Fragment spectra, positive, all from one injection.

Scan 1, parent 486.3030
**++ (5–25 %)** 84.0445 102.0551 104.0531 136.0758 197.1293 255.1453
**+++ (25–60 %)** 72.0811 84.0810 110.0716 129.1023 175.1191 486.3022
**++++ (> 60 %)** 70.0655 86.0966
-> Likely formula C21H39N7O6 ([M+H]+, ion C21H40N7O6+). A better scan would help confirm this. Observed at 134 s.

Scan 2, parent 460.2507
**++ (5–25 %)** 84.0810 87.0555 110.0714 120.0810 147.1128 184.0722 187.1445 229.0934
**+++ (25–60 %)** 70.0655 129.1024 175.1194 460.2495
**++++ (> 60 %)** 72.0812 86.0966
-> Small ions: 86.0966 C5H12N+, 72.0812 C4H10N+, 70.0655 C4H8N+. Observed at 118 s.

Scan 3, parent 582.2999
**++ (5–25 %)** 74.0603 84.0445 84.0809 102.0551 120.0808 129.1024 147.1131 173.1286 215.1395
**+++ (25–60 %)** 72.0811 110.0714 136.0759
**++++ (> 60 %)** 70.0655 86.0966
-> Small ions: 86.0966 C5H12N+, 72.0811 C4H10N+, 70.0655 C4H8N+. Ranked ion formulas (unconfirmed): C32H44N3O5S+ 0.08. Observed at 183 s.

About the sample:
Species: Mus musculus
MS platform: Q Exactive
Extract: methanol-water (1:1)
Method: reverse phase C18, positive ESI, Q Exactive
Material: caecum
Project: ABX 3D Mouse Plates 1-16
Keywords: 3DMouse
